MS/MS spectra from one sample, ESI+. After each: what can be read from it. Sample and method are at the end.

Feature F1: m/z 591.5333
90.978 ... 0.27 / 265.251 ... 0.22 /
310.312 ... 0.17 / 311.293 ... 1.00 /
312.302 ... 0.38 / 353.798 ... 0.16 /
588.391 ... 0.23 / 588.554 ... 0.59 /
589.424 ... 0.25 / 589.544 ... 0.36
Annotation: Composition C38H71O4+; not identified further. A better scan would help confirm this. Some main peaks are unassigned, so the spectrum may be mixed. Elutes at 567 s.

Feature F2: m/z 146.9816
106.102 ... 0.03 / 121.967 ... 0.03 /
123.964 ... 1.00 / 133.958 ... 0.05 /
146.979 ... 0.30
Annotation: Reads as inorganic or metal-containing ion. Elutes at 602 s.

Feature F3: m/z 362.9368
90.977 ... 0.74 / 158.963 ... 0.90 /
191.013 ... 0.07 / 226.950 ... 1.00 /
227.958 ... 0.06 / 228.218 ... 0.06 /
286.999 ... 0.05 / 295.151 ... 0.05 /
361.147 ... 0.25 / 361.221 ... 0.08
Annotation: Reads as inorganic or metal-containing ion. Elutes at 585 s.

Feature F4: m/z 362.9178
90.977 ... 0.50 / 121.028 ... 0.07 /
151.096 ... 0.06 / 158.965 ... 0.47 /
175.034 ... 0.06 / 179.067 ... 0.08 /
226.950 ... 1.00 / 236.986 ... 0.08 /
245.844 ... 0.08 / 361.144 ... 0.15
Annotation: Reads as inorganic or metal-containing ion. Elutes at 579 s.

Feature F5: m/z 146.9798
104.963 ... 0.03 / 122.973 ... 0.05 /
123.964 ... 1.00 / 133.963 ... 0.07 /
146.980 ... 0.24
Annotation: Reads as inorganic or metal-containing ion. Elutes at 575 s.

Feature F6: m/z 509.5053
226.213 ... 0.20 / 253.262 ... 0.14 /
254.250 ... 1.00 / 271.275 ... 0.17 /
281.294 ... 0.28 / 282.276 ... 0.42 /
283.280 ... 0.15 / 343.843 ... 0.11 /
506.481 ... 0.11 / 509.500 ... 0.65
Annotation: Tentatively N-[2-(tetradecanoylamino)ethyl]hexadecanamide, CCCCCCCCCCCCCCCC(=O)NCCNC(=O)CCCCCCCCCCCCC or a related isomer (C32H64N2O2, [M+H]+). A better scan would help confirm this. Elutes at 575 s.
Peaks:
253.262 C16H33N2+
254.250 C16H32NO+
271.275 C16H35N2O+
281.294 C18H37N2+
509.500 C32H65N2O2+ (precursor)
Possible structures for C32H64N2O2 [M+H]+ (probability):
0.66 N-[2-(tetradecanoylamino)ethyl]hexadecanamide, CCCCCCCCCCCCCCCC(=O)NCCNC(=O)CCCCCCCCCCCCC
0.34 not listed

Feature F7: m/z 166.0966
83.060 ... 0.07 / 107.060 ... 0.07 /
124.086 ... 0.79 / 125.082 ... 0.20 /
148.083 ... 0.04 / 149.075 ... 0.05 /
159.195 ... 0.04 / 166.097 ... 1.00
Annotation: Ion C8H12N3O+, likely [M+H]+ of C8H11N3O; structure open. Elutes at 570 s.
Peaks:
83.060 C4H7N2+
107.060 C6H7N2+
124.086 C6H10N3+
166.097 C8H12N3O+ (precursor)
Possible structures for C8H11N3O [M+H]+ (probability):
0.09 N-(2,5-dimethylpyrimidin-4-yl)acetamide, CC(=O)Nc1nc(C)ncc1C (in silico)
0.04 CC(=O)Nc1cnc(C)nc1C (in silico)
0.04 CC(=O)Nc1nc(C)cnc1C (in silico)
0.83 not listed

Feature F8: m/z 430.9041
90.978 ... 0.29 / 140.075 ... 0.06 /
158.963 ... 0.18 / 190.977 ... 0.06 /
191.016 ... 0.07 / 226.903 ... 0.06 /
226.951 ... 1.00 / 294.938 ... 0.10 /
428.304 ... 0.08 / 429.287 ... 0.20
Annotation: Reads as inorganic or metal-containing ion. Elutes at 585 s.

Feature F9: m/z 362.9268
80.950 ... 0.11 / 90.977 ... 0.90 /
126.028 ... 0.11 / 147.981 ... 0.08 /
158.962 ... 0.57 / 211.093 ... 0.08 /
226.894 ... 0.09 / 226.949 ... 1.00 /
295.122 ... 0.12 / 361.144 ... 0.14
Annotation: Reads as inorganic or metal-containing ion. Elutes at 581 s.

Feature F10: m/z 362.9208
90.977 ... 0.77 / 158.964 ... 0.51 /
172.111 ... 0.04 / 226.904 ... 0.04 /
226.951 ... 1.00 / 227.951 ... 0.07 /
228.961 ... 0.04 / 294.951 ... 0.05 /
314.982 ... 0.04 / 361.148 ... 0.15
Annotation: Reads as inorganic or metal-containing ion. Elutes at 609 s.

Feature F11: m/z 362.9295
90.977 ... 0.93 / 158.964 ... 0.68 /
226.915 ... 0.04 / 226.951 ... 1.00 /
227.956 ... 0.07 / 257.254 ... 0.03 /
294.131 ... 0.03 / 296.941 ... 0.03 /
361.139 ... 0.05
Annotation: Reads as inorganic or metal-containing ion. Elutes at 615 s.

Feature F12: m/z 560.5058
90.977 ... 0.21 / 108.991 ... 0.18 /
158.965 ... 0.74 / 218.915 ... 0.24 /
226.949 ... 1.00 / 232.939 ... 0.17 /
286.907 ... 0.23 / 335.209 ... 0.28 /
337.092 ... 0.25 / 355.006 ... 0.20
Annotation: Ion formula probably C36H66NO3+. A better scan would help confirm this. Elutes at 585 s.

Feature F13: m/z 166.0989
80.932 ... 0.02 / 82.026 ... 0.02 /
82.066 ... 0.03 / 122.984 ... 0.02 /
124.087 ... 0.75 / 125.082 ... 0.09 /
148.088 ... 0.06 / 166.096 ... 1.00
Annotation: Candidate ion formulas, none certain: C8H12N3O+ (score 0.47, explains 45%). Elutes at 588 s.

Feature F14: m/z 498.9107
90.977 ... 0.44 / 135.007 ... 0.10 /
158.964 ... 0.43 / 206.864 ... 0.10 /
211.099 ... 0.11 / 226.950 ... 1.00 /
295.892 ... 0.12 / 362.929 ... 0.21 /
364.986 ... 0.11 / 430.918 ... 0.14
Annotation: Reads as inorganic or metal-containing ion. A better scan would help confirm this. Elutes at 597 s.

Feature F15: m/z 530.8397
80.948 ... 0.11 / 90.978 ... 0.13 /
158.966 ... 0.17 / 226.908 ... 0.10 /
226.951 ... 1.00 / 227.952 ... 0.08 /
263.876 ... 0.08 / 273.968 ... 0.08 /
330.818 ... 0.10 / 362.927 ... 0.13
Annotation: Reads as inorganic or metal-containing ion. A better scan would help confirm this. Elutes at 563 s.

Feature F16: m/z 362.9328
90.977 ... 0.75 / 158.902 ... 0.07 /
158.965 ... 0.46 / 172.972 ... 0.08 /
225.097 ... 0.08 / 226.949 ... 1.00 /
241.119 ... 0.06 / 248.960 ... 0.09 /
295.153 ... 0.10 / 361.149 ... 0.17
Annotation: Likely salt cluster ion: C2H9O10SNa6+. Elutes at 572 s.

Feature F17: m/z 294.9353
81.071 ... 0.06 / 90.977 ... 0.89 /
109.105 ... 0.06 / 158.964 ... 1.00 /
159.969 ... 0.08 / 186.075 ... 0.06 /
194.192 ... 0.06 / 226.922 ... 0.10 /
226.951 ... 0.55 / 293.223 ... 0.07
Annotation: Reads as inorganic or metal-containing ion. Elutes at 579 s.

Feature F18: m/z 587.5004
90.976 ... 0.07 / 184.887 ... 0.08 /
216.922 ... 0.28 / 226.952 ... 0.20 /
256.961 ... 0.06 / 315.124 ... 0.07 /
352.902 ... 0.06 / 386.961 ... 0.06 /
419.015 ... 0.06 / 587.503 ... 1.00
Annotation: Ion formula probably C38H67O4+. A better scan would help confirm this. Elutes at 584 s.

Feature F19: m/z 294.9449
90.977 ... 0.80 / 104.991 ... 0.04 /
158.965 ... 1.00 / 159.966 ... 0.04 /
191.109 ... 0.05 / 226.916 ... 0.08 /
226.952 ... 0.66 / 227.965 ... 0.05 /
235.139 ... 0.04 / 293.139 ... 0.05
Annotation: Reads as inorganic or metal-containing ion. Elutes at 612 s.

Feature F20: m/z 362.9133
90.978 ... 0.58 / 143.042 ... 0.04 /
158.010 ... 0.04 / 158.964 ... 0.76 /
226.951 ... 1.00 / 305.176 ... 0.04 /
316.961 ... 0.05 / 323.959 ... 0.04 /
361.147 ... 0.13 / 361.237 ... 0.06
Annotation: Reads as inorganic or metal-containing ion. Elutes at 607 s.

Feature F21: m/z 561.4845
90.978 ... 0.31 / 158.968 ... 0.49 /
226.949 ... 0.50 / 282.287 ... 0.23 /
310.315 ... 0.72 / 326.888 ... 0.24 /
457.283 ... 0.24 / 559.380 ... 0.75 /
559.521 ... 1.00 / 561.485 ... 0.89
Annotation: Composition C34H66NaO4+; not identified further. This ion alone may not settle the call. Some main peaks are unassigned, so the spectrum may be mixed. Elutes at 556 s.

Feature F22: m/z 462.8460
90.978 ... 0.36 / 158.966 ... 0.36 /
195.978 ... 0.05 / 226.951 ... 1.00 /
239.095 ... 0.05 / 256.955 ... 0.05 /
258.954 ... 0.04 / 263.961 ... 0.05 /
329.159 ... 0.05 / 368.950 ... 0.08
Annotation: Reads as inorganic or metal-containing ion. Elutes at 612 s.

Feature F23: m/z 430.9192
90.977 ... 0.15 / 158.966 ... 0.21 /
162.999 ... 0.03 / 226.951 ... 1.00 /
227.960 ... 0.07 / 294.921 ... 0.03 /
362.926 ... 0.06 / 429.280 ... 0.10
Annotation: Reads as inorganic or metal-containing ion. Elutes at 616 s.

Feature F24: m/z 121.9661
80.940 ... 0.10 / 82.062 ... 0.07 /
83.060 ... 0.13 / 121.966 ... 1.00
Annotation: Reads as inorganic or metal-containing ion. A better scan would help confirm this. Elutes at 558 s.

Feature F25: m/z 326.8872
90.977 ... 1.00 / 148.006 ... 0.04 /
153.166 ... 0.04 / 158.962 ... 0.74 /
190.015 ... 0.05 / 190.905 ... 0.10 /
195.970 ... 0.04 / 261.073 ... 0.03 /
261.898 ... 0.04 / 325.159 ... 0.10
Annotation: Reads as inorganic or metal-containing ion. Elutes at 595 s.

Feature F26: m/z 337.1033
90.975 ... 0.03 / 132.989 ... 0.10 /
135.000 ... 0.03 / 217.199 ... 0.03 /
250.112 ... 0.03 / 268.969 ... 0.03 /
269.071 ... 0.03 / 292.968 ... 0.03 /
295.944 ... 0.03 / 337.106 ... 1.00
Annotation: Ion formula probably C18H18NaO5+. A better scan would help confirm this. Elutes at 597 s.

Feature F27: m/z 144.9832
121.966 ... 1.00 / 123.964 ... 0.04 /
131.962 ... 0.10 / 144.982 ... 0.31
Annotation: Ion formula probably C5H2N2NaS+. This spectrum alone may not be enough to confirm it. Some main peaks are unassigned, so the spectrum may be mixed. Elutes at 594 s.

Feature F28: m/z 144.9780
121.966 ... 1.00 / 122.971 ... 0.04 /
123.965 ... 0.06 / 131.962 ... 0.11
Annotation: Reads as inorganic or metal-containing ion. Elutes at 612 s.

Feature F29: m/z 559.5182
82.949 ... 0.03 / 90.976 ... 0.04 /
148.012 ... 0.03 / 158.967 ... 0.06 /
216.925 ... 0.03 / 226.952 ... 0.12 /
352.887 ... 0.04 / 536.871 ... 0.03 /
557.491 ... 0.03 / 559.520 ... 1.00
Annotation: Ion formula probably C34H68N2NaO2+. This ion alone may not settle the call. Elutes at 617 s.

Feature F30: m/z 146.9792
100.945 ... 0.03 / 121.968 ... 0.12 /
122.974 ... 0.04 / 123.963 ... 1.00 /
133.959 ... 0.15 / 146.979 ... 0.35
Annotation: Reads as inorganic or metal-containing ion. Elutes at 595 s.

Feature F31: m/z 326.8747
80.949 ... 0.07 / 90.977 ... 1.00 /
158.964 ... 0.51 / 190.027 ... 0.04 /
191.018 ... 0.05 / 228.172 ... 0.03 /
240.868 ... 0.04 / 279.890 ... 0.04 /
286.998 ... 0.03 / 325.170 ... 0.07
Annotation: Reads as inorganic or metal-containing ion. Elutes at 573 s.

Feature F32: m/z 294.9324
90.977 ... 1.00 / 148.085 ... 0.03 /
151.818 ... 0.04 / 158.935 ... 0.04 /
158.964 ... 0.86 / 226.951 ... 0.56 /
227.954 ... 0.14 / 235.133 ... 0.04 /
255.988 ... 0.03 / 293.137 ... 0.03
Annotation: Reads as inorganic or metal-containing ion. Elutes at 610 s.

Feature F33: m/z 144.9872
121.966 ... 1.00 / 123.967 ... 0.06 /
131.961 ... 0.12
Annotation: Reads as inorganic or metal-containing ion. Elutes at 593 s.

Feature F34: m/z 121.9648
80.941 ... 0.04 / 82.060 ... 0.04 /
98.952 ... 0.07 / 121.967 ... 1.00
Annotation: Reads as inorganic or metal-containing ion. A better scan would help confirm this. Elutes at 604 s.

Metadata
Organism or sample type: Homo sapiens
Instrument: impact
Study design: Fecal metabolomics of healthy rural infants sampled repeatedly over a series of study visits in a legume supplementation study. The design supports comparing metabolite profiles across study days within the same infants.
Material: feces
Extract: ethanol-water (9:1)
Time: day 18
Method: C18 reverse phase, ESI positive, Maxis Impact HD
Clinical group: healthy
Title: Malawi Legume Study
Keywords: Stool, metabolomics
